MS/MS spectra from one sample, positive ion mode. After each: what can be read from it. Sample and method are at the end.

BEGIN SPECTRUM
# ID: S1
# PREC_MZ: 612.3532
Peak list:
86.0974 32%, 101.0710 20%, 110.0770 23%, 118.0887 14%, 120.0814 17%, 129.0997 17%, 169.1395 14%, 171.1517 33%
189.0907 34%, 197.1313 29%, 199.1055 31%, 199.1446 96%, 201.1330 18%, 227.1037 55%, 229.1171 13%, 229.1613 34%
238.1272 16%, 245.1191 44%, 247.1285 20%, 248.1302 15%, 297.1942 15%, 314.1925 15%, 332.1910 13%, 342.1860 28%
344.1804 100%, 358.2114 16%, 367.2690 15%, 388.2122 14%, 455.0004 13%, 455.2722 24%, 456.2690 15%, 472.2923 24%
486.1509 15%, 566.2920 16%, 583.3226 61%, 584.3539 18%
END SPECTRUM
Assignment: By mass alone: 120.0814 C8H10N+, 101.0710 C4H9N2O+, 86.0974 C5H12N+. Commonly read as 120.0814 (phenylalanine immonium), 86.0974 (leucine or isoleucine immonium), though other structures fit. No formula scored well. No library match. Eluted at 3.3 min.

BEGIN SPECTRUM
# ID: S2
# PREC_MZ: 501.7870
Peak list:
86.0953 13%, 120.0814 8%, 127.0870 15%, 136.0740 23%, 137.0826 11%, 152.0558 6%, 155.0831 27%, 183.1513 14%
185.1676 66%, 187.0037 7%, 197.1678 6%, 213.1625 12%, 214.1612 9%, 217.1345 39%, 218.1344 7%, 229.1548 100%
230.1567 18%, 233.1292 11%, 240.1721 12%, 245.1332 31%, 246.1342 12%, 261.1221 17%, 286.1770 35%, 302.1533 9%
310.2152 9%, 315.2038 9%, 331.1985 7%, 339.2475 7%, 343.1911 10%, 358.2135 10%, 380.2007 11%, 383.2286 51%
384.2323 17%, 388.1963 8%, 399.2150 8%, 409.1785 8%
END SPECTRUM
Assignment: By mass alone: 127.0870 C6H11N2O+, 120.0814 C8H10N+. No formula scored well. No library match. Eluted at 3.3 min.

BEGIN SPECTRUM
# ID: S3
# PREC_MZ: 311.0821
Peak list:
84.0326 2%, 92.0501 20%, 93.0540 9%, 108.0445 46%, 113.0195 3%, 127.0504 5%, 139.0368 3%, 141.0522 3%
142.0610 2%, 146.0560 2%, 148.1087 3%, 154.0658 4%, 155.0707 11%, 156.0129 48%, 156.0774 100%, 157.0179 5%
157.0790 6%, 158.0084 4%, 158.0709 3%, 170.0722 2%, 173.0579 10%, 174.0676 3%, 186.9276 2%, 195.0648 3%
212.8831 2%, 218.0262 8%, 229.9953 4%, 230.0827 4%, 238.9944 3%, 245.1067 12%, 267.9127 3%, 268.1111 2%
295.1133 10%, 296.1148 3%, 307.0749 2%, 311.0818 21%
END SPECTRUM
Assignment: Likely Sulfadimethoxine, COc1cc(NS(=O)(=O)c2ccc(N)cc2)nc(OC)n1 (C12H14N4O4S, [M+H]+). Estimated probability 0.77. Eluted at 3.4 min.
Assigned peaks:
  311.0818 C12H15N4O4S+ (precursor)
  218.0262 C11H8NO2S+ (loss of CH7N3O2)
  156.0774 C6H10N3O2+ (*Nc1cc(OC)nc(OC)n1)
  155.0707 C8H11O3+
  127.0504 C5H7N2O2+
  108.0445 C6H6NO+
  92.0501 C6H6N+ (*c1ccc(N)cc1)
Structure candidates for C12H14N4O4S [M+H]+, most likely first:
  Sulfadimethoxine, COc1cc(NS(=O)(=O)c2ccc(N)cc2)nc(OC)n1: 0.77
  sulphamoprine, COc1cc(OC)nc(NS(=O)(=O)c2ccc(N)cc2)n1: 0.09
  Sulfadoxine, COc1ncnc(NS(=O)(=O)c2ccc(N)cc2)c1OC: 0.05
  none of these: 0.09

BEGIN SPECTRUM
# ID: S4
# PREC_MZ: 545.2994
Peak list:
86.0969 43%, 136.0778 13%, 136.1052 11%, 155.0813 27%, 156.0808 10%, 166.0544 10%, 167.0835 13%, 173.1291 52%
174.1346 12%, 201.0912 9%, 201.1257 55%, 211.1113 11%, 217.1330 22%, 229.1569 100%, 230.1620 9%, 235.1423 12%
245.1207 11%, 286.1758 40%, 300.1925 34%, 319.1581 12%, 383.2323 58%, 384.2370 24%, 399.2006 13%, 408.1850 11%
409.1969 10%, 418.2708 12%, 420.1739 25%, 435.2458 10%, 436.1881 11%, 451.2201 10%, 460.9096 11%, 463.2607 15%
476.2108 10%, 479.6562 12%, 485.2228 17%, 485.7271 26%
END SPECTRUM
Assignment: By mass alone: 156.0808 C11H10N+, 86.0969 C5H12N+. Commonly read as 86.0969 (leucine or isoleucine immonium), though other structures fit. No formula scored well. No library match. Eluted at 3.4 min.

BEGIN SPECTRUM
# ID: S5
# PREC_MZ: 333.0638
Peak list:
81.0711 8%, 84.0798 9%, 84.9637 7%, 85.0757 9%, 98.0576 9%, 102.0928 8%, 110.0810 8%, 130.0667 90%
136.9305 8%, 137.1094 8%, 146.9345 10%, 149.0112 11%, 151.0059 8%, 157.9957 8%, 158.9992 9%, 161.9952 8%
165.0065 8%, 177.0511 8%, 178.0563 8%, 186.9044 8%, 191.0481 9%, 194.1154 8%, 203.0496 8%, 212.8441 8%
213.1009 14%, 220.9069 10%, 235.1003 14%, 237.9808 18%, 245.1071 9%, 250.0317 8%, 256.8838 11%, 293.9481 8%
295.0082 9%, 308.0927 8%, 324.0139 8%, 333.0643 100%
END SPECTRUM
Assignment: Tentative composition C12H14N4NaO4S+. Another ion of the same compound would help confirm this. Eluted at 3.4 min.

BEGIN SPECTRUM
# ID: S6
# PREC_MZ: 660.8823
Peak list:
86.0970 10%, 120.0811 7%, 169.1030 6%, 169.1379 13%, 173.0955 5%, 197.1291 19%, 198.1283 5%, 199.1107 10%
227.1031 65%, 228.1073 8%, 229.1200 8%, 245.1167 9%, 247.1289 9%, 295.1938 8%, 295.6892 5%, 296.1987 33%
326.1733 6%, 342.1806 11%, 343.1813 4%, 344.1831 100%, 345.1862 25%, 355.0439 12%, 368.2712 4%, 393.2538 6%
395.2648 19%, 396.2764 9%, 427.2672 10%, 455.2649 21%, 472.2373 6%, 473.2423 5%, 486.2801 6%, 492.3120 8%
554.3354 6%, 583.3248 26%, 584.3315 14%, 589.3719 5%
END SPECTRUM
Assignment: By mass alone: 120.0811 C8H10N+, 86.0970 C5H12N+. No formula scored well. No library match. Eluted at 3.4 min.

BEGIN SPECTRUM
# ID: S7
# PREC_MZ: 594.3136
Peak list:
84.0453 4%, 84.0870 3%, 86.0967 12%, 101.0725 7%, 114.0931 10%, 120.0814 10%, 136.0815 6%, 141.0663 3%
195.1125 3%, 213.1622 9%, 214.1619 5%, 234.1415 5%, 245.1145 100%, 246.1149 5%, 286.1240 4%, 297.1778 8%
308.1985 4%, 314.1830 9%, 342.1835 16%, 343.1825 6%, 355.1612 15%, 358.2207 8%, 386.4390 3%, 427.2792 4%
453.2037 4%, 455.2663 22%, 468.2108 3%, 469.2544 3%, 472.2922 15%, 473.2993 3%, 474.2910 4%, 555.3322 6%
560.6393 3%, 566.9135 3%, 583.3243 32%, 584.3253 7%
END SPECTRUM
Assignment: By mass alone: 120.0814 C8H10N+, 86.0967 C5H12N+. No formula scored well. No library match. Eluted at 3.4 min.

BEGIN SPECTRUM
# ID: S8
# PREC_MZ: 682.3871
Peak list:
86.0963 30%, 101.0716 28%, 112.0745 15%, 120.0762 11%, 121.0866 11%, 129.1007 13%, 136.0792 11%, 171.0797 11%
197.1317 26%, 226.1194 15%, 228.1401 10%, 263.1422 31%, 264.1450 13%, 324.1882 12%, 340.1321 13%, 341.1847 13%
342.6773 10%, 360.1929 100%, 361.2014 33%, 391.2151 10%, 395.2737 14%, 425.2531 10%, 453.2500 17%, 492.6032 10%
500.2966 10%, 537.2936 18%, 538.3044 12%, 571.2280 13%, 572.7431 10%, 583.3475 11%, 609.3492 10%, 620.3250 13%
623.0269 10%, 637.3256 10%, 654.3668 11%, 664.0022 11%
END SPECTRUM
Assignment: By mass alone: 121.0866 C5H13O3+, 101.0716 C4H9N2O+, 86.0963 C5H12N+. Commonly read as 86.0963 (leucine or isoleucine immonium), though other structures fit. No formula scored well. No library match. Eluted at 3.5 min.

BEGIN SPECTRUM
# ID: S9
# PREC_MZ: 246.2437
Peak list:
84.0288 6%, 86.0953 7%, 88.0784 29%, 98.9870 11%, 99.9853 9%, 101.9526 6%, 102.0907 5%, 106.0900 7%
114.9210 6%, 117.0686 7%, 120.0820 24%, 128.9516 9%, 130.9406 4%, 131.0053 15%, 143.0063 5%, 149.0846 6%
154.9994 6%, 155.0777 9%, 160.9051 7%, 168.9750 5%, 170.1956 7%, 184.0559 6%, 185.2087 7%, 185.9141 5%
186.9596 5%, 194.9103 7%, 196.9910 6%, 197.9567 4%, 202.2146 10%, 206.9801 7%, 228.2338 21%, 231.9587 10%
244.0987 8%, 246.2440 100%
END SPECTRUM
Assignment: Tentative composition C14H32NO2+. Eluted at 3.6 min.

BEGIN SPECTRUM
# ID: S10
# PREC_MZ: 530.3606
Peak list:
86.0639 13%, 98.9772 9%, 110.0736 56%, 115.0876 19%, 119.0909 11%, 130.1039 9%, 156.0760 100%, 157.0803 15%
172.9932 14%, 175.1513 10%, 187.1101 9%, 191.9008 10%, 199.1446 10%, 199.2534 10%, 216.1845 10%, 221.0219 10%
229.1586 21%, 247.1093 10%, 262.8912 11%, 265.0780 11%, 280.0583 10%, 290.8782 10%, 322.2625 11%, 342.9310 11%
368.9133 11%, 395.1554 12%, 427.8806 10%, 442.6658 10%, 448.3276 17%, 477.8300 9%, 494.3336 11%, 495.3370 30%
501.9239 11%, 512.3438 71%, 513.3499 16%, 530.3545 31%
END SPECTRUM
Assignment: [M+H]+ of C30H47N3O5; a weak lead is His-CDCA, CC(CCC(=O)NC(Cc1cnc[nH]1)C(=O)O)C1CCC2C3C(O)CC4CC(O)CCC4(C)C3CCC12C or something close to it. Eluted at 3.9 min.

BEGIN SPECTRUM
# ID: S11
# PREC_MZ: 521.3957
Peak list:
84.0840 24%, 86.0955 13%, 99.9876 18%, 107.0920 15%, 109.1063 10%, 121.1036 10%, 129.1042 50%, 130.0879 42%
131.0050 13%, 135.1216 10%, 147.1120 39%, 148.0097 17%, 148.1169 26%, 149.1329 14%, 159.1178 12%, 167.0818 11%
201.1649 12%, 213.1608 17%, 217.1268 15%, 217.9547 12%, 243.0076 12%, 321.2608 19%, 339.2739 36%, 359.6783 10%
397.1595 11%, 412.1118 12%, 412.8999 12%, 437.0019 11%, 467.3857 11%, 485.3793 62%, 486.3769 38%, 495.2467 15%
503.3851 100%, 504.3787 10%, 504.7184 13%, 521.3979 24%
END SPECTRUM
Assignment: [M+H]+ of C30H52N2O5; a weak lead is Lys-DCA, CC(CCC(=O)NC(CCCCN)C(=O)O)C1CCC2C3CCC4CC(O)CCC4(C)C3CC(O)C12C or something close to it. Eluted at 3.9 min.

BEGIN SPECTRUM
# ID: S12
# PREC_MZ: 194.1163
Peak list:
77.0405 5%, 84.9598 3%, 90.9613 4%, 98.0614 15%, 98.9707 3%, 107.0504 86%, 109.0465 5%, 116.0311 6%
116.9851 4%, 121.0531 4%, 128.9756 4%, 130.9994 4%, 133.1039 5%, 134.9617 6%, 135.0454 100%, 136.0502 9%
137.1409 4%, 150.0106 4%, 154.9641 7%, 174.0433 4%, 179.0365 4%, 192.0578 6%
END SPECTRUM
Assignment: The ion is C11H16NO2+. This scan alone may not settle the call. Eluted at 4.1 min.

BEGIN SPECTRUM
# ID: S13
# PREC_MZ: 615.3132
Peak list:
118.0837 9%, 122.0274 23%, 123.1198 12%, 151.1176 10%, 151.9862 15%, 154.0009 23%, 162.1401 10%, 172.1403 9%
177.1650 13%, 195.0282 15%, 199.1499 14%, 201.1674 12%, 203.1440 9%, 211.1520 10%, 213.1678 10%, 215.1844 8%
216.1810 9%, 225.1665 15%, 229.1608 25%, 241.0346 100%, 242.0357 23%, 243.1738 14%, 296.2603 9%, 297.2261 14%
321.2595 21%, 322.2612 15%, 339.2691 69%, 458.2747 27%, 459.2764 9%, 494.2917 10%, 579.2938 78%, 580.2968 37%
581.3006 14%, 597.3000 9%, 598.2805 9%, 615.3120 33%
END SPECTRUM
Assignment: C30H51N2O7S2+; most likely C30H50N2O7S2 as [M+H]+. No structure assigned. Likely class: Steroids and steroid derivatives. This scan alone may not settle the call. Estimated probability 0.85. Eluted at 4.3 min.
Assigned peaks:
  615.3120 C30H51N2O7S2+ (precursor)
  597.3000 C30H49N2O6S2+ (loss of H2O)
  579.2938 C30H47N2O5S2+ (loss of 2 H2O)
  494.2917 C27H44NO5S+
  339.2691 C24H35O+
  322.2612 C19H34N2O2+•
  297.2261 C18H33OS+
  243.1738 C17H23O+
  229.1608 C13H25OS+
  225.1665 C14H25S+
  213.1678 C13H25S+
  211.1520 C13H23S+
  203.1440 C14H19O+
  201.1674 C12H25S+
  195.0282 C9H7O5+
  122.0274 C3H8NO2S+
Structure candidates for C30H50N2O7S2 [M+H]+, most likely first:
  CC(CCC(=O)NC(CSSCC(N)C(=O)O)C(=O)O)C1CCC2C3CCC4CC(O)CCC4(C)C3CC(O)C12C (in silico): 0.19
  none of these: 0.81

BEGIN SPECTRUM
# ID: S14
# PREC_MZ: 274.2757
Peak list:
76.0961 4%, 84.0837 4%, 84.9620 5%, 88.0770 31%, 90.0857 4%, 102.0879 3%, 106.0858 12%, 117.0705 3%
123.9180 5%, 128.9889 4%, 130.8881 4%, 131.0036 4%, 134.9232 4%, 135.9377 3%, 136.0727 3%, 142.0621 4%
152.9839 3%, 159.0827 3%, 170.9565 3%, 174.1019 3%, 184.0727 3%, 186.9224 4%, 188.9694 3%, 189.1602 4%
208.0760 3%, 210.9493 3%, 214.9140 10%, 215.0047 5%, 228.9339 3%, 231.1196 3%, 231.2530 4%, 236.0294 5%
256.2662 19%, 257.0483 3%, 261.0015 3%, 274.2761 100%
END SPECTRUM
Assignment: No formula scored well. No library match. Eluted at 4.4 min.

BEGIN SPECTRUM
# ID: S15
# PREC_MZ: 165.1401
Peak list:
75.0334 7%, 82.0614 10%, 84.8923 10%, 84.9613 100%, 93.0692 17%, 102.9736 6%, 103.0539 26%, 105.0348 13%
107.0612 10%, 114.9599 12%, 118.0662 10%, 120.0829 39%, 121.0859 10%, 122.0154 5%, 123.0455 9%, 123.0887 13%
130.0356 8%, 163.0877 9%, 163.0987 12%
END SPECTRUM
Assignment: Losses from the precursor: C2H7N to 120.0829. No formula scored well. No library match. Eluted at 4.4 min.

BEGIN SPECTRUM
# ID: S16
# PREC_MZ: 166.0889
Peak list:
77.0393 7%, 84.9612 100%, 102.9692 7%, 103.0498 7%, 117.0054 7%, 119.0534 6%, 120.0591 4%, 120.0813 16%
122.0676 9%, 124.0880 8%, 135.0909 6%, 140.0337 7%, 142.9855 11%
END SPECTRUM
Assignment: By mass alone: 77.0393 C6H5+. No formula scored well. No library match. Eluted at 4.6 min.

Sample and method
Species: Enterococcus faecium
Acquired on: maXis
Study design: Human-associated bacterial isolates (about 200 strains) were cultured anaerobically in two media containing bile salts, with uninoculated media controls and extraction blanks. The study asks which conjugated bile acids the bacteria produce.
Run details: medium: reinforced clostridial medium with bile salts; time: 72 h anaerobic incubation; method: polar C18 reverse phase, positive ESI, maXis Q-ToF; extract: methanol; strain: Enterococcus faecium 513; material: bacterial culture
Data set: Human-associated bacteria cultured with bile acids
